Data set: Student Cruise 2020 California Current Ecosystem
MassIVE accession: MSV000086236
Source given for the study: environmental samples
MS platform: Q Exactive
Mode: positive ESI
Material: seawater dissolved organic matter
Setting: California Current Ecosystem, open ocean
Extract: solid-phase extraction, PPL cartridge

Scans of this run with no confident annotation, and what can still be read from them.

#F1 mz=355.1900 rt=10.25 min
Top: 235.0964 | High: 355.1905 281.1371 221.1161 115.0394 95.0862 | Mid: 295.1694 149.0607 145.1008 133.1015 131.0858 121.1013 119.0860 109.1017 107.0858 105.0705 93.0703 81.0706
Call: Ion formula probably C22H27O4+. (p = 0.78).
Annotated peaks: m/z 81.0706 C6H9+; m/z 93.0703 C7H9+; m/z 95.0862 C7H11+; m/z 105.0705 C8H9+; m/z 107.0858 C8H11+; m/z 109.1017 C8H13+; m/z 115.0394 C5H7O3+; m/z 119.0860 C9H11+; m/z 121.1013 C9H13+; m/z 131.0858 C10H11+; m/z 133.1015 C10H13+; m/z 145.1008 C11H13+; m/z 149.0607 C9H9O2+; m/z 235.0964 C13H15O4+; m/z 295.1694 C20H23O2+ (C2H4O2 lost); m/z 355.1905 C22H27O4+ precursor

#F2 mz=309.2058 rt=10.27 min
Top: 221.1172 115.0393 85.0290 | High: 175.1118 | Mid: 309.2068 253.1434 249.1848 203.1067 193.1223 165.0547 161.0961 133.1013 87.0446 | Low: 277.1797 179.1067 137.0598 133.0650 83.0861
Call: C18H29O4+; most likely C18H28O4 as [M+H]+. No structure assigned. (p = 0.84).
Annotated peaks: m/z 85.0290 C4H5O2+; m/z 87.0446 C4H7O2+; m/z 115.0393 C5H7O3+; m/z 133.1013 C10H13+; m/z 137.0598 C8H9O2+; m/z 161.0961 C11H13O+; m/z 165.0547 C9H9O3+; m/z 175.1118 C12H15O+; m/z 179.1067 C11H15O2+; m/z 193.1223 C12H17O2+; m/z 221.1172 C13H17O3+ (C5H12O lost); m/z 249.1848 C16H25O2+ (C2H4O2 lost); m/z 253.1434 C14H21O4+ (C4H8 lost); m/z 309.2068 C18H29O4+ precursor

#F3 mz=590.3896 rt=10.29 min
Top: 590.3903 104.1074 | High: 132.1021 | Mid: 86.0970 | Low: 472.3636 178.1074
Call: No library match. Tentative formulas, best first: C30H56NO10+ (94% of fragment height). Assuming C30H56NO10+: fragments: 472.3636 C26H50NO6+, 132.1021 C6H14NO2+, 104.1074 C5H14NO+, 86.0970 C5H12N+.

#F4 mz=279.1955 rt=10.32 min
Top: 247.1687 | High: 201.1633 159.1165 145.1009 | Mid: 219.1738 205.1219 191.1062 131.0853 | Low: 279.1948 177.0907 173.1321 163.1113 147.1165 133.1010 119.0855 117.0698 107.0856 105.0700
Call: The ion is C17H27O3+. This scan alone may not settle the call.

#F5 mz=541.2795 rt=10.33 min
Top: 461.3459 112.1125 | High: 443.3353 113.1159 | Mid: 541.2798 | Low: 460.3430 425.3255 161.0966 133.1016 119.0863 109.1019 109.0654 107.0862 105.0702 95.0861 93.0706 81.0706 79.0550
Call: The ion is C31H41O8+. This scan alone may not settle the call. Some main peaks are unassigned, so the spectrum may be mixed.

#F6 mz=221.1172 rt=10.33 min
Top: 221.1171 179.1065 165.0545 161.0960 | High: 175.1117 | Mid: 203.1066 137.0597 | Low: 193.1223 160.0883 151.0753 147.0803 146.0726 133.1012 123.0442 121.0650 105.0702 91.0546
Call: C13H17O3+; most likely C13H16O3 as [M+H]+. No structure assigned. (p = 0.82).
Annotated peaks: m/z 133.1012 C10H13+ (C3H4O3 lost); m/z 137.0597 C8H9O2+ (C5H8O lost); m/z 161.0960 C11H13O+ (C2H4O2 lost); m/z 165.0545 C9H9O3+ (C4H8 lost); m/z 175.1117 C12H15O+ (CH2O2 lost); m/z 179.1065 C11H15O2+ (C2H2O lost); m/z 193.1223 C12H17O2+ (CO lost); m/z 203.1066 C13H15O2+ (H2O lost); m/z 221.1171 C13H17O3+ precursor
Possible structures for C13H16O3 [M+H]+ (probability): CC(=O)C=CC12OC1(C)C=CC(=O)C2(C)C, p=0.29; 7-tert-butyl-1-oxaspiro[4.5]deca-6,9-diene-2,8-dione, CC(C)(C)C1=CC2(C=CC1=O)CCC(=O)O2, p=0.05; not listed, p=0.66

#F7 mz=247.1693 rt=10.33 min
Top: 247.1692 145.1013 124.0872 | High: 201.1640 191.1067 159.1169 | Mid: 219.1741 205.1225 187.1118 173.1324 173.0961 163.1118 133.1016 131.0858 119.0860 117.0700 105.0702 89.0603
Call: The ion is C16H23O2+. (p = 1.00).
Annotated peaks: m/z 105.0702 C8H9+; m/z 117.0700 C9H9+; m/z 119.0860 C9H11+; m/z 131.0858 C10H11+; m/z 133.1016 C10H13+; m/z 145.1013 C11H13+; m/z 159.1169 C12H15+ (C4H8O2 lost); m/z 163.1118 C11H15O+ (C5H8O lost); m/z 173.0961 C12H13O+ (C4H10O lost); m/z 173.1324 C13H17+ (C3H6O2 lost); m/z 187.1118 C13H15O+ (C3H8O lost); m/z 191.1067 C12H15O2+ (C4H8 lost); m/z 201.1640 C15H21+ (CH2O2 lost); m/z 205.1225 C13H17O2+ (C3H6 lost); m/z 219.1741 C15H23O+ (CO lost); m/z 247.1692 C16H23O2+ precursor

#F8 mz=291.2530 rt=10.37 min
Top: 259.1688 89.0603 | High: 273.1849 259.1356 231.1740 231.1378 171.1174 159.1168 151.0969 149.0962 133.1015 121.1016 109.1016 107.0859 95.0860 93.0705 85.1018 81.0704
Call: Tentatively 2-[2-(2-decoxyethoxy)ethoxy]ethanol, CCCCCCCCCCOCCOCCOCCO or a related isomer (C16H34O4, [M+H]+).

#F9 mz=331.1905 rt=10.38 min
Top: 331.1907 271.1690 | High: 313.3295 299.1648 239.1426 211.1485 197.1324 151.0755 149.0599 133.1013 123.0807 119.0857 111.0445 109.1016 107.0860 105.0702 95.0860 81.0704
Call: The ion is C20H27O4+. (p = 1.00).
Annotated peaks: m/z 81.0704 C6H9+; m/z 95.0860 C7H11+; m/z 105.0702 C8H9+; m/z 107.0860 C8H11+; m/z 109.1016 C8H13+; m/z 111.0445 C6H7O2+; m/z 119.0857 C9H11+; m/z 123.0807 C8H11O+; m/z 133.1013 C10H13+; m/z 149.0599 C9H9O2+; m/z 151.0755 C9H11O2+; m/z 197.1324 C15H17+; m/z 211.1485 C16H19+; m/z 299.1648 C19H23O3+ (CH4O lost); m/z 331.1907 C20H27O4+ precursor

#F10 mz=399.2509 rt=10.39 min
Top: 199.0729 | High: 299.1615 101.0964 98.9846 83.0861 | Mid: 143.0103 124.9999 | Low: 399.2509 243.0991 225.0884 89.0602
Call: [M+H]+ of C18H39O7P, probably Tri(butoxyethyl)phosphate, CCCCOCCOP(=O)(OCCOCCCC)OCCOCCCC. Likely class: Organic phosphoric acids and derivatives. (p = 0.90).
Annotated peaks: m/z 83.0861 C6H11+; m/z 98.9846 H4O4P+; m/z 101.0964 C6H13O+; m/z 124.9999 C2H6O4P+; m/z 143.0103 C2H8O5P+; m/z 199.0729 C6H16O5P+; m/z 399.2509 C18H40O7P+ precursor
Possible structures for C18H39O7P [M+H]+ (probability): Tri(butoxyethyl)phosphate, CCCCOCCOP(=O)(OCCOCCCC)OCCOCCCC, p=0.90; not listed, p=0.10

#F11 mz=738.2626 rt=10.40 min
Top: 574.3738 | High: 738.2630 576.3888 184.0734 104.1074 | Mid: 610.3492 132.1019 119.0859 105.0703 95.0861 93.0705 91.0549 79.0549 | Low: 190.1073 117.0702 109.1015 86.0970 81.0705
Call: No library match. Formula: undetermined. Fragments with one fitting formula: 132.1019 C6H14NO2+, 119.0859 C9H11+, 105.0703 C8H9+, 104.1074 C5H14NO+, 95.0861 C7H11+, 93.0705 C7H9+, 91.0549 C7H7+, 79.0549 C6H7+. Often a marker: 104.1074 (choline); isomers are possible.

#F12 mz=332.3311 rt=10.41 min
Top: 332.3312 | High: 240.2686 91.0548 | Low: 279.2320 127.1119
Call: Tentatively Benzyl-dimethyl-tetradecylammonium, CCCCCCCCCCCCCC[N+](C)(C)Cc1ccccc1 or a related isomer (C23H42N, [M]+). Likely class: Benzene and substituted derivatives. (p = 0.64).
Annotated peaks: m/z 91.0548 C7H7+; m/z 240.2686 C16H34N+ (C7H8 lost); m/z 332.3312 C23H42N+ precursor
Possible structures for C23H42N [M]+ (probability): Benzyl-dimethyl-tetradecylammonium, CCCCCCCCCCCCCC[N+](C)(C)Cc1ccccc1, p=0.32; not listed, p=0.68

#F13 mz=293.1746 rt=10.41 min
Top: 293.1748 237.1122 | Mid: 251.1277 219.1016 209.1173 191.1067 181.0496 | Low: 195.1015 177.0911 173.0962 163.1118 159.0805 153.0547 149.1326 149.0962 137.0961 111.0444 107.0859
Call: C17H25O4+; most likely C17H24O4 as [M+H]+. No structure assigned. (p = 0.80).
Annotated peaks: m/z 107.0859 C8H11+; m/z 111.0444 C6H7O2+; m/z 137.0961 C9H13O+; m/z 149.0962 C10H13O+; m/z 149.1326 C11H17+; m/z 153.0547 C8H9O3+; m/z 159.0805 C11H11O+; m/z 163.1118 C11H15O+; m/z 173.0962 C12H13O+; m/z 177.0911 C11H13O2+; m/z 181.0496 C9H9O4+; m/z 191.1067 C12H15O2+; m/z 195.1015 C11H15O3+ (C6H10O lost); m/z 209.1173 C12H17O3+ (C5H8O lost); m/z 219.1016 C13H15O3+ (C4H10O lost); m/z 237.1122 C13H17O4+ (C4H8 lost); m/z 251.1277 C14H19O4+ (C3H6 lost); m/z 293.1748 C17H25O4+ precursor

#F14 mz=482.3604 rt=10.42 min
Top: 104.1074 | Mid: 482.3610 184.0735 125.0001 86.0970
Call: Likely the lipid LPC O-16:0 (C24H52NO6P, [M+H]+). (p = 0.84).
Annotated peaks: m/z 86.0970 C5H12N+; m/z 104.1074 C5H14NO+; m/z 125.0001 C2H6O4P+; m/z 184.0735 C5H15NO4P+; m/z 482.3610 C24H53NO6P+ precursor

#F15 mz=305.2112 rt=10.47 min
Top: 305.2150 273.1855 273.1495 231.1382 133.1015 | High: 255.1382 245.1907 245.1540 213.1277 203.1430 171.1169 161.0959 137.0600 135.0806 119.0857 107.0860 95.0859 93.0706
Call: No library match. Formula: undetermined. Neutral losses: CH4O to 273.1855, C2H4O2 to 245.1907. Fragments with one fitting formula: 171.1169 C13H15+, 135.0806 C9H11O+, 133.1015 C10H13+, 119.0857 C9H11+, 107.0860 C8H11+, 95.0859 C7H11+, 93.0706 C7H9+.
